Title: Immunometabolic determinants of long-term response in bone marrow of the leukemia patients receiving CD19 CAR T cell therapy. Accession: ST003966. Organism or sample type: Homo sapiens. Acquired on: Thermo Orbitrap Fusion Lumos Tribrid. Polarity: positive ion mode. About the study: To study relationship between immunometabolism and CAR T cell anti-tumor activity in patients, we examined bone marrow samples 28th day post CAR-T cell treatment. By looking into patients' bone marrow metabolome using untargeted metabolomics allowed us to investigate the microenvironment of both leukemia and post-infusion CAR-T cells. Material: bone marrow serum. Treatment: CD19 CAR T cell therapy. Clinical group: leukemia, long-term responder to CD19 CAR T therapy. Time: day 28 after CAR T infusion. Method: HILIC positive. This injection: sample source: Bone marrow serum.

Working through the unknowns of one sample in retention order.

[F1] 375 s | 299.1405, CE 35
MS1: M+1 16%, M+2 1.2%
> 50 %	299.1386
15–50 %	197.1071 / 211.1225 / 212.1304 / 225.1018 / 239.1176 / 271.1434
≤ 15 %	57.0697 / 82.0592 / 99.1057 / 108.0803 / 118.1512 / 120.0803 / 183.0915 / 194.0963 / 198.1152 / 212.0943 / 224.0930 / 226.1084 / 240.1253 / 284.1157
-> Mass differences fit C2H4O2 to 239.1176. Small ions: 120.0803 C8H10N+, 108.0803 C7H10N+, 57.0697 C4H9+. Often a marker: 120.0803 (phenylalanine immonium); isomers are possible. No confident formula. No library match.

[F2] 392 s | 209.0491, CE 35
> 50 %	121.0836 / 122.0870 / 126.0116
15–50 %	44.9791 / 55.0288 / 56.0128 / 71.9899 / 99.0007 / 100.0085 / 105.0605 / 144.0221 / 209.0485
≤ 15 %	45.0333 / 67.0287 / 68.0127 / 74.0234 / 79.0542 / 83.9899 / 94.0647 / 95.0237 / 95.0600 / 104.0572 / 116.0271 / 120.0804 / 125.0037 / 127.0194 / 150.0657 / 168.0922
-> Small ions: 120.0804 C8H10N+, 95.0600 C5H7N2+, 95.0237 C4H3N2O+, 94.0647 C6H8N+, 79.0542 C6H7+, 68.0127 C3H2NO+, 67.0287 C3H3N2+, 56.0128 C2H2NO+, 55.0288 C2H3N2+, 45.0333 C2H5O+. No confident formula. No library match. The spectrum may be mixed.

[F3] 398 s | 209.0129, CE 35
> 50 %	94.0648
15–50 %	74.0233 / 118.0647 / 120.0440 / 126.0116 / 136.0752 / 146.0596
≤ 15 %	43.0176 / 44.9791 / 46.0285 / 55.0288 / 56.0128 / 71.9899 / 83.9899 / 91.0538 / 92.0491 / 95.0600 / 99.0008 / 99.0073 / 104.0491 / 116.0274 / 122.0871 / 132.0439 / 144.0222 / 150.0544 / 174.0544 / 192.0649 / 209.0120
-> Small ions: 99.0073 C4H3O3+, 56.0128 C2H2NO+, 55.0288 C2H3N2+, 43.0176 C2H3O+. No confident formula. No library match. The spectrum may be mixed.

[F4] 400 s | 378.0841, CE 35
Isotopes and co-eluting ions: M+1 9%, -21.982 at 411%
> 50 %	232.0023
15–50 %	292.0475
≤ 15 %	55.0177 / 56.9708 / 106.8580 / 107.0338 [C3H7O4+] / 147.9936 [C4H3N3NaS+] / 149.0015 [C3H5N2O3S+] / 150.0394 / 157.1007 / 204.0073 / 205.0149 / 221.0101 / 227.9380 / 230.9952 / 249.0051 [C7H6N4NaO3S+] / 257.0719 / 258.0758 / 370.0992 / 378.0842 [C13H17N5NaO5S+ (precursor)]
-> Tentatively CC1NC(=O)C1NC(=O)C(=NOC(C)(C)C(=O)O)c1csc(N)n1 (C13H17N5O5S, [M+Na]+). Likely class: Lactams. Another ion of the same compound would help confirm this.

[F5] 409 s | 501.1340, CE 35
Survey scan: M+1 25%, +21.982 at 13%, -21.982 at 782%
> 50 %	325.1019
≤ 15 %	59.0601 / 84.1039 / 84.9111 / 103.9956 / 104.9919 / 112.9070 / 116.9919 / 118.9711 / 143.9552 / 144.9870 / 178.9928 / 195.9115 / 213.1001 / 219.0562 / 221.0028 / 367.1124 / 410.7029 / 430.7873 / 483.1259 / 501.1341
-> Mass differences fit C6H8O6 to 325.1019. No confident formula. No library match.

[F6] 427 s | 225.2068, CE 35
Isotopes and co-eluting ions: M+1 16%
> 50 %	96.0804 [C6H10N+]
15–50 %	70.0648 [C4H8N+]
≤ 15 %	44.0493 [C2H6N+] / 48.9912 / 49.0189 / 55.0176 / 58.0649 [C3H8N+] / 69.0695 / 72.0805 / 73.9849 / 79.0540 / 82.0648 [C5H8N+] / 84.9538 / 101.9494 / 113.1069 / 125.0705 / 126.9286 / 131.1566 / 132.8518 / 139.1225 [C8H15N2+ (C4H10N2 lost)] / 158.8440 / 208.1805 [C12H22N3+ (NH3 lost)] / 225.2072 [C12H25N4+ (precursor)]
-> Likely formula C12H24N4 ([M+H]+, ion C12H25N4+).
Structure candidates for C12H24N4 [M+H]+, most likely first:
  CC1CC2NC(C)NC3NC(C)CC(N1)C23 (0.09)
  5,12-dimethyl-1,4,8,11-tetrazacyclotetradeca-4,11-diene, CC1=NCCNCCC(C)=NCCNCC1 (0.08)
  CC1CC2NC(C)CC3NC(C)CC(N1)N32 (0.07)
  not listed (0.76)

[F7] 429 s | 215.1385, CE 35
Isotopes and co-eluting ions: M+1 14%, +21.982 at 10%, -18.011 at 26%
> 50 %	72.0805 [C4H10N+] / 116.0702 [C5H10NO2+ (C5H9NO lost)]
15–50 %	70.0648 [C4H8N+]
≤ 15 %	55.0540 [C4H7+] / 103.0468 / 134.9862
-> Likely Valylproline, CC(C)C(N)C(=O)N1CCCC1C(=O)O or a close isomer (C10H18N2O3, [M+H]+). Likely class: Carboxylic acids and derivatives.
Structure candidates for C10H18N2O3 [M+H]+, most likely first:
  Valylproline, CC(C)C(N)C(=O)N1CCCC1C(=O)O (0.76)
  not listed (0.24)

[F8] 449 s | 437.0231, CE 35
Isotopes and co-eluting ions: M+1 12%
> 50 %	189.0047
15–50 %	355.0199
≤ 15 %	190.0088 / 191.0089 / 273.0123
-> Ranked ion formulas (unconfirmed): C10H16N4NaO10P2+ (100% of fragment height). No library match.
